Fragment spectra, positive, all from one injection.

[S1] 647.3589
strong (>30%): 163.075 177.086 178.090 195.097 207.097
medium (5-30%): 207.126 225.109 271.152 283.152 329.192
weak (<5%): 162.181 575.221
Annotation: Ion formula probably C24H47N12O9+. Estimated probability 0.54. It comes off at 3.1 min.
Chance of each structure for C24H46N12O9 [M+H]+: COCN(COC)c1nc(NCOCNc2nc(N(COC)COC)nc(N(COC)COC)n2)nc(N(COC)COC)n1 (33%); something else (67%)
Peak assignments: 207.126 C12H17NO2+•; 207.097 C7H15N2O5+; 177.086 C6H13N2O4+; 163.075 C10H11O2+

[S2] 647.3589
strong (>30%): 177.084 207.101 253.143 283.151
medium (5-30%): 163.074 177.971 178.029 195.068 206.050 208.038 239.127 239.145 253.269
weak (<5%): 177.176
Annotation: Ion formula probably C24H47N12O9+. Estimated probability 0.54. It comes off at 3.1 min.
Chance of each structure for C24H46N12O9 [M+H]+: COCN(COC)c1nc(NCOCNc2nc(N(COC)COC)nc(N(COC)COC)n2)nc(N(COC)COC)n1 (33%); something else (67%)
Peak assignments: 239.145 C6H19N6O4+; 207.101 C12H15O3+; 195.068 C13H9NO+•

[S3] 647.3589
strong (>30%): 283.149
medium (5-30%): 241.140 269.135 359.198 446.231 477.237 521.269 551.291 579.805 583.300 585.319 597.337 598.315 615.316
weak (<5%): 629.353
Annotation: Ion formula probably C40H47N4O4+. A better scan would help confirm this. Estimated probability 0.80. It comes off at 3.1 min.
Peak assignments: 585.319 C38H41N4O2+ loss of C2H6O2; 551.291 C35H39N2O4+ loss of C5H8N2; 521.269 C35H37O4+ loss of C5H10N4; 446.231 C28H32NO4+; 283.149 C22H19+

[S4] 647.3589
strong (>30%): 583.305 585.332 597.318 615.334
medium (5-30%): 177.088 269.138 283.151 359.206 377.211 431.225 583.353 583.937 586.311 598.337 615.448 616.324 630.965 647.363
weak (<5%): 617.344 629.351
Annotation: Ion C40H47N4O4+, likely [M+H]+ of C40H46N4O4; structure open. Estimated probability 0.81. It comes off at 3.0 min.
Chance of each structure for C40H46N4O4 [M+H]+: CCC12C=CCN3CCC4(c5ccccc5NC45OC4(CC)CC67CC(C(=O)OC)=C8Nc9ccccc9C8(CCN6C4C5C1)C7O)C32 (21%); CCC12CC34CC(C(=O)OC)=C5Nc6ccccc6C56CCN3C1C1CC3(C(C)O)CCCN5CCC7(c8ccccc8N(C64)C17O2)C53 (in silico) (5%); something else (74%)
Peak assignments: 647.363 C40H47N4O4+ (precursor); 629.351 C40H45N4O3+ loss of H2O; 617.344 C39H45N4O3+ loss of CH2O; 615.334 C39H43N4O3+ loss of CH4O; 597.318 C39H41N4O2+ loss of CH6O2; 585.332 C39H43N3O2+•; 583.305 C38H39N4O2+ loss of C2H8O2; 431.225 C29H27N4+; 377.211 C25H29O3+; 359.206 C19H27N4O3+; 283.151 C13H21N3O4+•; 269.138 C15H17N4O+; 177.088 C6H13N2O4+

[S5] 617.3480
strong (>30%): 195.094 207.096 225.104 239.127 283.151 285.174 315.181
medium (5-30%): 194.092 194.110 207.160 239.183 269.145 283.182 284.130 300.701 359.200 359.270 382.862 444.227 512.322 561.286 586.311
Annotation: Ion formula probably C23H45N12O8+. Estimated probability 0.51. It comes off at 3.0 min.
Chance of each structure for C23H44N12O8 [M+H]+: COCN(COC)c1nc(NCNc2nc(N(COC)COC)nc(N(COC)COC)n2)nc(N(COC)COC)n1 (34%); something else (66%)
Peak assignments: 561.286 C19H37N12O8+ loss of C4H8; 512.322 C17H42N11O7+ loss of C6H3NO; 239.183 C7H23N6O3+; 239.127 C13H19O4+; 207.160 C11H19N4+; 194.092 C9H12N3O2+

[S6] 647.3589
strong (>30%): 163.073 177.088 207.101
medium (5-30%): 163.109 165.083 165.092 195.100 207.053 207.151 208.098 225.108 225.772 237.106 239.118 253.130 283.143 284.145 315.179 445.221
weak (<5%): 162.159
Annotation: Ion formula probably C40H47N4O4+. A better scan would help confirm this. Estimated probability 0.78. It comes off at 3.0 min.
Chance of each structure for C40H46N4O4 [M+H]+: CCC12C=CCN3CCC4(c5ccccc5NC45OC4(CC)CC67CC(C(=O)OC)=C8Nc9ccccc9C8(CCN6C4C5C1)C7O)C32 (13%); something else (87%)
Peak assignments: 445.221 C26H29N4O3+; 315.179 C17H23N4O2+; 284.145 C21H18N+; 283.143 C17H19N2O2+; 239.118 C15H15N2O+; 208.098 C14H12N2+•; 207.101 C12H15O3+; 207.053 C13H7N2O+; 177.088 C9H11N3O+•; 163.109 C6H15N2O3+; 163.073 C8H9N3O+•; 162.159 C7H20N3O+

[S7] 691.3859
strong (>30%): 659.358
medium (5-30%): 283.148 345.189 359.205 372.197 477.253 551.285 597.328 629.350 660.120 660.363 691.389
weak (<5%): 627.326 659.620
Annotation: Ion formula probably C42H51N4O5+. Estimated probability 0.89. It comes off at 3.4 min.
Chance of each structure for C42H50N4O5 [M+H]+: CCC12CC3CC4(CN5CCC67C(=C(C(=O)OC)CC8(CCOC48)C56)Nc4ccccc47)CN4c5ccccc5C5(CCN(CC(O)C1O)C25)C34 (14%); CCc1c(CC)c2cc3nc(cc4[nH]c(cc5nc(cc1[nH]2)C(=O)C5(CC)CC)c(CC)c4CC)C1(CC)C3=CCC(C(=O)OC)=C1C(=O)OC (7%); CCc1c(CC)c2cc3nc(cc4[nH]c(cc5nc(cc1[nH]2)C(=O)C5(CC)CC)c(CC)c4CC)C1=CCC(C(=O)OC)=C(C(=O)OC)C13CC (6%); something else (73%)
Peak assignments: 691.389 C42H51N4O5+ (precursor); 659.358 C41H47N4O4+ loss of CH4O; 629.350 C40H45N4O3+ loss of C2H6O2; 597.328 C37H45N2O5+ loss of C5H6N2; 551.285 C39H37NO2+•; 477.253 C32H33N2O2+; 372.197 C25H26NO2+; 359.205 C19H27N4O3+; 345.189 C18H25N4O3+; 283.148 C22H19+

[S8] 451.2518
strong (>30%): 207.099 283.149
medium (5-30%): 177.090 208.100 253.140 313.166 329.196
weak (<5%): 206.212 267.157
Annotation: Ion formula probably C17H35N6O8+. Estimated probability 0.57. It comes off at 3.0 min.
Chance of each structure for C17H34N6O8 [M+H]+: COCOCN(COC)c1nc(N(COC)COC)nc(N(COC)COCOC)n1 (16%); something else (84%)
Peak assignments: 329.196 C15H27N3O5+•; 283.149 C10H23N2O7+ loss of C7H12N4O; 253.140 C9H21N2O6+ loss of C8H14N4O2; 207.099 C8H11N6O+; 177.090 C11H13O2+

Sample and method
Organism: Salinispora vitiensis
Instrument: 6520 Quadrupole Time-of-Flight LC/MS
Sample metadata: time: day 12; strain: CNS_801; extract: ethyl acetate; setting: isolation site: Fiji; medium: A1 medium
Dataset: Salinispora chemotyping project
Accession: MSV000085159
